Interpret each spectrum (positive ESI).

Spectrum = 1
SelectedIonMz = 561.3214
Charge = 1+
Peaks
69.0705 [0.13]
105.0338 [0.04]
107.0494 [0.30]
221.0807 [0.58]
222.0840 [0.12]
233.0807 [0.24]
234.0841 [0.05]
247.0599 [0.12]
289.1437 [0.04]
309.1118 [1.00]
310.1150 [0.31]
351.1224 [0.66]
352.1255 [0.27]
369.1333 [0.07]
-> Low-mass fragments fit 107.0494 C7H7O+, 69.0705 C5H9+. Formula: undetermined. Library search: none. Eluted at 7.2 min.

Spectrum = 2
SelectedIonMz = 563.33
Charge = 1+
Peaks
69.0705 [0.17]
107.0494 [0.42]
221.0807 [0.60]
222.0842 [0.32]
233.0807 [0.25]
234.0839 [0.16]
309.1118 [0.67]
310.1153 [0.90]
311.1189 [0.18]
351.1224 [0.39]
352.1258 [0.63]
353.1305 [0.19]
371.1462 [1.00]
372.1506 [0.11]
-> Low-mass fragments fit 107.0494 C7H7O+, 69.0705 C5H9+. Formula: undetermined. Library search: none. Eluted at 7.3 min.

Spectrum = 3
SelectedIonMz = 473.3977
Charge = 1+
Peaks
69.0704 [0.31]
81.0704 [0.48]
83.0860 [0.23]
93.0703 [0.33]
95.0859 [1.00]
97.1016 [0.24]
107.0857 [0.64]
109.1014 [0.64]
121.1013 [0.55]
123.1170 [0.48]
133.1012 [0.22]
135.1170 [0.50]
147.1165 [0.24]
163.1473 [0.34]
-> Low-mass fragments fit 135.1170 C10H15+, 133.1012 C10H13+, 123.1170 C9H15+, 109.1014 C8H13+, 107.0857 C8H11+, 97.1016 C7H13+, 95.0859 C7H11+, 93.0703 C7H9+, 83.0860 C6H11+, 81.0704 C6H9+, 69.0704 C5H9+. Formula: undetermined. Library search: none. Eluted at 7.2 min.

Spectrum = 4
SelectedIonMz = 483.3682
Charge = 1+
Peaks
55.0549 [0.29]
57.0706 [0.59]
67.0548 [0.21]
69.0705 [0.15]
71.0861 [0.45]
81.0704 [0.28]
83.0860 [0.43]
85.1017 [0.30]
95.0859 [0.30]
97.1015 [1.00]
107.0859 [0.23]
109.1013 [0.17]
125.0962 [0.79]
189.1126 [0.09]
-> Low-mass fragments fit 125.0962 C8H13O+, 109.1013 C8H13+, 107.0859 C8H11+, 97.1015 C7H13+, 95.0859 C7H11+, 85.1017 C6H13+, 83.0860 C6H11+, 81.0704 C6H9+, 71.0861 C5H11+, 69.0705 C5H9+, 67.0548 C5H7+. Formula: undetermined. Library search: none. Eluted at 6.6 min.

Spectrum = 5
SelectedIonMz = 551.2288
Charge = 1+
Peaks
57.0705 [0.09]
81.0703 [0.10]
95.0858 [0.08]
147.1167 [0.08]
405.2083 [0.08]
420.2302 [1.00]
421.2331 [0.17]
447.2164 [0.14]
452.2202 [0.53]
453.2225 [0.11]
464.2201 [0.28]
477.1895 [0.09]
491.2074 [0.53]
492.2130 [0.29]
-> Low-mass fragments fit 147.1167 C11H15+, 95.0858 C7H11+, 81.0703 C6H9+, 57.0705 C4H9+. Formula: undetermined. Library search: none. Eluted at 7.6 min.

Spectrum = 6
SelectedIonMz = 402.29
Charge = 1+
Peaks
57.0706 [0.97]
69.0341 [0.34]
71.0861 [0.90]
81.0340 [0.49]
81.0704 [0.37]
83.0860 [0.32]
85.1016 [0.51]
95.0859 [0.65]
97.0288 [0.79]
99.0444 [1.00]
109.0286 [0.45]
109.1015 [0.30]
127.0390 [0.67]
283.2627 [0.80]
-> Low-mass fragments fit 127.0390 C6H7O3+, 109.1015 C8H13+, 109.0286 C6H5O2+, 99.0444 C5H7O2+, 97.0288 C5H5O2+, 95.0859 C7H11+, 85.1016 C6H13+, 83.0860 C6H11+, 81.0704 C6H9+, 81.0340 C5H5O+, 71.0861 C5H11+, 69.0341 C4H5O+. Formula: undetermined. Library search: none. Eluted at 6.8 min.

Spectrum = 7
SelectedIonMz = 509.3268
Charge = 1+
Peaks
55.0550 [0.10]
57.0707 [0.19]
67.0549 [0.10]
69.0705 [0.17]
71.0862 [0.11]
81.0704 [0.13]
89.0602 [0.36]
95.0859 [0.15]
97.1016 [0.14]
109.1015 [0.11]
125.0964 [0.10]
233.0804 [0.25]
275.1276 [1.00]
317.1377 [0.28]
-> Low-mass fragments fit 125.0964 C8H13O+, 109.1015 C8H13+, 97.1016 C7H13+, 95.0859 C7H11+, 89.0602 C4H9O2+, 81.0704 C6H9+, 71.0862 C5H11+, 69.0705 C5H9+, 67.0549 C5H7+. Commonly read as 89.0602 (polyethylene glycol unit), though other structures fit. Formula: undetermined. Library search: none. Eluted at 7.2 min.

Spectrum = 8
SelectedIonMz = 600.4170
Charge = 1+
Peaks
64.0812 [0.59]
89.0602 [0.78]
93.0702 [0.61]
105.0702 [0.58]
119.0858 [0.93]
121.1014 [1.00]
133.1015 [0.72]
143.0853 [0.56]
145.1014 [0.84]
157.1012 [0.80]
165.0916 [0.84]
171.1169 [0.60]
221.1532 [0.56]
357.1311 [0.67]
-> Low-mass fragments fit 171.1169 C13H15+, 165.0916 C10H13O2+, 157.1012 C12H13+, 145.1014 C11H13+, 143.0853 C11H11+, 133.1015 C10H13+, 119.0858 C9H11+, 105.0702 C8H9+, 93.0702 C7H9+, 89.0602 C4H9O2+. Commonly read as 89.0602 (polyethylene glycol unit), though other structures fit. Formula: undetermined. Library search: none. Eluted at 6.9 min.

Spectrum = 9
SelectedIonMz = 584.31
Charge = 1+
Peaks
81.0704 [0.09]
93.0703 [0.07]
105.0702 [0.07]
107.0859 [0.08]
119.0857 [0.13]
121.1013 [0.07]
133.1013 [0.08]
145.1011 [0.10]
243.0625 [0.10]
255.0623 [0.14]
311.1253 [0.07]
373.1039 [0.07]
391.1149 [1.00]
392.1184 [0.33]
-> Low-mass fragments fit 145.1011 C11H13+, 133.1013 C10H13+, 119.0857 C9H11+, 107.0859 C8H11+, 105.0702 C8H9+, 93.0703 C7H9+, 81.0704 C6H9+. Formula: undetermined. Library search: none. Eluted at 7.2 min.

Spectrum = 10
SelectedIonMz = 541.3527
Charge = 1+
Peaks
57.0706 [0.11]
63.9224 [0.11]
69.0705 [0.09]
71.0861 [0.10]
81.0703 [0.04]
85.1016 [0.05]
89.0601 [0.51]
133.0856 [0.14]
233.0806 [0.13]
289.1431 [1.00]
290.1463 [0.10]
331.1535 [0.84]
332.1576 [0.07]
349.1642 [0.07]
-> Low-mass fragments fit 89.0601 C4H9O2+, 85.1016 C6H13+, 71.0861 C5H11+, 69.0705 C5H9+. Commonly read as 89.0601 (polyethylene glycol unit), though other structures fit. Formula: undetermined. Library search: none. Eluted at 7.5 min.

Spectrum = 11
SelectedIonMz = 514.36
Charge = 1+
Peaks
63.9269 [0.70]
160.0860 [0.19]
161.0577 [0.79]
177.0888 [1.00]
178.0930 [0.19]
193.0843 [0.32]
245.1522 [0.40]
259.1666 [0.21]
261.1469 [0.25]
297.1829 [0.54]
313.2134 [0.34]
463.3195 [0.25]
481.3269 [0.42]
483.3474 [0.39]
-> Ion formula probably C32H49O5+. The selected precursor is its M+1 isotope peak. Eluted at 6.9 min.

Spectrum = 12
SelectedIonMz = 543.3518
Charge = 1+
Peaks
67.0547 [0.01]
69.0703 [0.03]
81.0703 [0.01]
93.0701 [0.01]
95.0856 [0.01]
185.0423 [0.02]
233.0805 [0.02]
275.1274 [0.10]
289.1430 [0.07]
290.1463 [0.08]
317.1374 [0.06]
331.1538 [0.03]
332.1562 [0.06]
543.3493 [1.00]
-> Low-mass fragments fit 95.0856 C7H11+, 93.0701 C7H9+, 81.0703 C6H9+, 69.0703 C5H9+, 67.0547 C5H7+. Formula: undetermined. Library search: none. Eluted at 7.3 min.

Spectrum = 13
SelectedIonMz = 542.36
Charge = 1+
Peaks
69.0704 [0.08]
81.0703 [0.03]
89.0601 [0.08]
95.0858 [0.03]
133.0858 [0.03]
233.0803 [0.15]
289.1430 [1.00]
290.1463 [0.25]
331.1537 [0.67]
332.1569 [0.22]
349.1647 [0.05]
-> Low-mass fragments fit 89.0601 C4H9O2+, 69.0704 C5H9+. Formula: undetermined. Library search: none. Eluted at 7.6 min.

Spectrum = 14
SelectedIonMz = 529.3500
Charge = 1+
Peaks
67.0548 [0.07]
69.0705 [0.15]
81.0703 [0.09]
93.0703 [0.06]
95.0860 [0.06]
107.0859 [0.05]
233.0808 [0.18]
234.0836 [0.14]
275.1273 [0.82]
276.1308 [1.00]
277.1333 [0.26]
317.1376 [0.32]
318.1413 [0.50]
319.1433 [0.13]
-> Low-mass fragments fit 107.0859 C8H11+, 95.0860 C7H11+, 93.0703 C7H9+, 81.0703 C6H9+, 69.0705 C5H9+, 67.0548 C5H7+. Formula: undetermined. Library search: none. Eluted at 7.1 min.

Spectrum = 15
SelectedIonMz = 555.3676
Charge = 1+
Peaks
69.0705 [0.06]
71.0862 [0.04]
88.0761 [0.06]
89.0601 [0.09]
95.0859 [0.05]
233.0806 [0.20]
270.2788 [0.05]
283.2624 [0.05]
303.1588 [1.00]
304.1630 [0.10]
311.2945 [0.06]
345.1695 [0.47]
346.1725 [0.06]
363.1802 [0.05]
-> Low-mass fragments fit 89.0601 C4H9O2+, 88.0761 C4H10NO+, 69.0705 C5H9+. Formula: undetermined. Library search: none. Eluted at 7.8 min.

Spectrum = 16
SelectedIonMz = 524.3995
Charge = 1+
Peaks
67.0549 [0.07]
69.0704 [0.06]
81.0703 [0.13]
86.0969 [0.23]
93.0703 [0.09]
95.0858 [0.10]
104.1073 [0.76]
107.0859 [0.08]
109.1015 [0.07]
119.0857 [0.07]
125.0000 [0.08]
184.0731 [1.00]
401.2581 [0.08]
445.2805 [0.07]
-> Low-mass fragments fit 119.0857 C9H11+, 109.1015 C8H13+, 107.0859 C8H11+, 104.1073 C5H14NO+, 95.0858 C7H11+, 93.0703 C7H9+, 86.0969 C5H12N+, 81.0703 C6H9+, 69.0704 C5H9+, 67.0549 C5H7+. Commonly read as 104.1073 (choline), though other structures fit. Formula: undetermined. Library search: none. Eluted at 6.8 min.

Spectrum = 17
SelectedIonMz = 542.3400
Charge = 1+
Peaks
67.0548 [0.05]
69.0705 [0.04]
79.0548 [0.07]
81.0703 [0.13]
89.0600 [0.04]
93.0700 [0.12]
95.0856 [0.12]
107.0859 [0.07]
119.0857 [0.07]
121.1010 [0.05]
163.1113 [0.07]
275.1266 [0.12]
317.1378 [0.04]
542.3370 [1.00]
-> Low-mass fragments fit 119.0857 C9H11+, 107.0859 C8H11+, 95.0856 C7H11+, 93.0700 C7H9+, 89.0600 C4H9O2+, 81.0703 C6H9+, 79.0548 C6H7+, 69.0705 C5H9+, 67.0548 C5H7+. Commonly read as 89.0600 (polyethylene glycol unit), though other structures fit. Formula: undetermined. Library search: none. Eluted at 6.7 min.

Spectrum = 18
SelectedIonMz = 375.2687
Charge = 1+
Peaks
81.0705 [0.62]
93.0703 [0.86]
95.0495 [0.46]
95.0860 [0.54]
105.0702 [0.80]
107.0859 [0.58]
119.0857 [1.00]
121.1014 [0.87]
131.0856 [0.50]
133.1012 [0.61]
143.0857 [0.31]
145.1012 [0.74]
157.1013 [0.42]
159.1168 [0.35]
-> Low-mass fragments fit 159.1168 C12H15+, 157.1013 C12H13+, 145.1012 C11H13+, 143.0857 C11H11+, 133.1012 C10H13+, 131.0856 C10H11+, 119.0857 C9H11+, 107.0859 C8H11+, 105.0702 C8H9+, 95.0860 C7H11+, 95.0495 C6H7O+, 93.0703 C7H9+, 81.0705 C6H9+. Formula: undetermined. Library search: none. Eluted at 6.8 min.

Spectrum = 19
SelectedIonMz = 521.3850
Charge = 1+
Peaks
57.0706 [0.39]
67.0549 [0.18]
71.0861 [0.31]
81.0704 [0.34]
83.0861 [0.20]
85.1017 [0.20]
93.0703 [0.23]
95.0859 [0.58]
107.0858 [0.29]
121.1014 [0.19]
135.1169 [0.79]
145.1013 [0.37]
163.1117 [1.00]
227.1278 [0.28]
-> Low-mass fragments fit 163.1117 C11H15O+, 145.1013 C11H13+, 135.1169 C10H15+, 107.0858 C8H11+, 95.0859 C7H11+, 93.0703 C7H9+, 85.1017 C6H13+, 83.0861 C6H11+, 81.0704 C6H9+, 71.0861 C5H11+, 67.0549 C5H7+. Formula: undetermined. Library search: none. Eluted at 6.9 min.

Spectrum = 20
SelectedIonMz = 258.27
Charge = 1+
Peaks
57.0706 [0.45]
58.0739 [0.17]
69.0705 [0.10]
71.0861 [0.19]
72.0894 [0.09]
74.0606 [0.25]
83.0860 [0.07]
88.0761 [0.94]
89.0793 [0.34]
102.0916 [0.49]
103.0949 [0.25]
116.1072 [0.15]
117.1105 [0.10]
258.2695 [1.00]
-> Likely Palmitamide, CCCCCCCCCCCCCCCC(N)=O or a close isomer (C16H33NO, [M+H]+). The selected precursor is its M+2 isotope peak. (p = 0.71). Eluted at 7.1 min.

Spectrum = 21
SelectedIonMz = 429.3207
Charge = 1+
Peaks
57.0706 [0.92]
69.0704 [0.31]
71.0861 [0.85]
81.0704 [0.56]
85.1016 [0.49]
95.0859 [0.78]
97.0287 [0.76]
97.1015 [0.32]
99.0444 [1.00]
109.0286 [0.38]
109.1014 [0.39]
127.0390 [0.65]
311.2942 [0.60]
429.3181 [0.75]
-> Low-mass fragments fit 127.0390 C6H7O3+, 109.1014 C8H13+, 109.0286 C6H5O2+, 99.0444 C5H7O2+, 97.1015 C7H13+, 97.0287 C5H5O2+, 95.0859 C7H11+, 85.1016 C6H13+, 81.0704 C6H9+, 71.0861 C5H11+, 69.0704 C5H9+. Formula: undetermined. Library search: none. Eluted at 7.5 min.

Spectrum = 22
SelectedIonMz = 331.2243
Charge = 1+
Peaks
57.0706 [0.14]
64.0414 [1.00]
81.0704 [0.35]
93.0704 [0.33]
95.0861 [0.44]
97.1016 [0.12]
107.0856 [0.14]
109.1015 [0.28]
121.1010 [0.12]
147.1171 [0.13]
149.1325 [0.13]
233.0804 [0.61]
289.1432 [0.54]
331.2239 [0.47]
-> Low-mass fragments fit 149.1325 C11H17+, 147.1171 C11H15+, 109.1015 C8H13+, 107.0856 C8H11+, 97.1016 C7H13+, 95.0861 C7H11+, 93.0704 C7H9+, 81.0704 C6H9+. Formula: undetermined. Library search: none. Eluted at 6.8 min.

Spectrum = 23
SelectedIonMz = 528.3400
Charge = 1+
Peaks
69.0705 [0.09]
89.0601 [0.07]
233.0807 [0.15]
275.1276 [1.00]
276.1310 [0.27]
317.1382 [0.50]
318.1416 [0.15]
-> Ion formula probably C32H47O6+. The selected precursor is its M+1 isotope peak. (p = 0.65). Eluted at 7.1 min.

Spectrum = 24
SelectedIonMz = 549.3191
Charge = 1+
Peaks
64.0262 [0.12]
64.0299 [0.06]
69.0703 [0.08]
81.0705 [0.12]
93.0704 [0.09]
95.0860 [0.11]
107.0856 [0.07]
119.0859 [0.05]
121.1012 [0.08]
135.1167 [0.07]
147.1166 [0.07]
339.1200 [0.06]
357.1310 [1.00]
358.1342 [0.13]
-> Low-mass fragments fit 147.1166 C11H15+, 135.1167 C10H15+, 119.0859 C9H11+, 107.0856 C8H11+, 95.0860 C7H11+, 93.0704 C7H9+, 81.0705 C6H9+, 69.0703 C5H9+. Formula: undetermined. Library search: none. Eluted at 7.6 min.

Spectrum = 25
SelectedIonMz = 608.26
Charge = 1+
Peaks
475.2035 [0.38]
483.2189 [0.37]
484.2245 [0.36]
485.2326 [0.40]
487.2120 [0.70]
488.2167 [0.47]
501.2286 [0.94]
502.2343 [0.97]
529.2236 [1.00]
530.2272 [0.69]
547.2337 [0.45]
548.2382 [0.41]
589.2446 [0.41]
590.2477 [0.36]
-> Formula: undetermined. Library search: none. Eluted at 7.4 min.

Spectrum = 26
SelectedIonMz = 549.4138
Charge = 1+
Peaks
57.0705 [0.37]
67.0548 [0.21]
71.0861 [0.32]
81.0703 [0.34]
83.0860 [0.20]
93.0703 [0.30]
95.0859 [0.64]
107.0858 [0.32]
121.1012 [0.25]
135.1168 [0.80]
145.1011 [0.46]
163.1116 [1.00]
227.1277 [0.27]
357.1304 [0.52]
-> Low-mass fragments fit 163.1116 C11H15O+, 145.1011 C11H13+, 135.1168 C10H15+, 107.0858 C8H11+, 95.0859 C7H11+, 93.0703 C7H9+, 83.0860 C6H11+, 81.0703 C6H9+, 71.0861 C5H11+, 67.0548 C5H7+, 57.0705 C4H9+. Formula: undetermined. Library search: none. Eluted at 7.5 min.

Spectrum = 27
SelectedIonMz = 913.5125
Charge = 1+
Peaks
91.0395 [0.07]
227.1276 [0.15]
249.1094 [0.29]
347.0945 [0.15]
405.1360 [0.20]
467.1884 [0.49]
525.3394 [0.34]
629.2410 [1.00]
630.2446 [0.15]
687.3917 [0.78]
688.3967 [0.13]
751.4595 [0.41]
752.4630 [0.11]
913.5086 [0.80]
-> Low-mass fragments fit 91.0395 C3H7O3+. Formula: undetermined. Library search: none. Eluted at 7.5 min.

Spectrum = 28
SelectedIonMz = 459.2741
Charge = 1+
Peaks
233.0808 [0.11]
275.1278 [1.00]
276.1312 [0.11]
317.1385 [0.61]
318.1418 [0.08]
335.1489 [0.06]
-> Formula: undetermined. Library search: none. Eluted at 7.4 min.

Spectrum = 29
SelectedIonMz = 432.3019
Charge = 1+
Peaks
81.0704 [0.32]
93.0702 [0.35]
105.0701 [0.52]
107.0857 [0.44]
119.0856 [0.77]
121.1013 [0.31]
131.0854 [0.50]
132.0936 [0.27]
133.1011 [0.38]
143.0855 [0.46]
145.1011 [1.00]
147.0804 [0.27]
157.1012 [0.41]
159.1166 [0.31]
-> Low-mass fragments fit 159.1166 C12H15+, 157.1012 C12H13+, 145.1011 C11H13+, 143.0855 C11H11+, 133.1011 C10H13+, 131.0854 C10H11+, 119.0856 C9H11+, 107.0857 C8H11+, 105.0701 C8H9+, 93.0702 C7H9+, 81.0704 C6H9+. Formula: undetermined. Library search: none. Eluted at 7.2 min.

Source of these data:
Organism or sample type: Euphorbiaceae
Mass spectrometer: Q-Exactive Plus
Preparation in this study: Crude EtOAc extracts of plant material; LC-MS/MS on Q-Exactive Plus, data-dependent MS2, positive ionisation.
Material: plant crude extract
Setting: New Caledonia
Extract: ethyl acetate
Method: Q-Exactive Plus, ddMS2, positive mode
Data set: New Caledonian Euphorbiaceae part2
MassIVE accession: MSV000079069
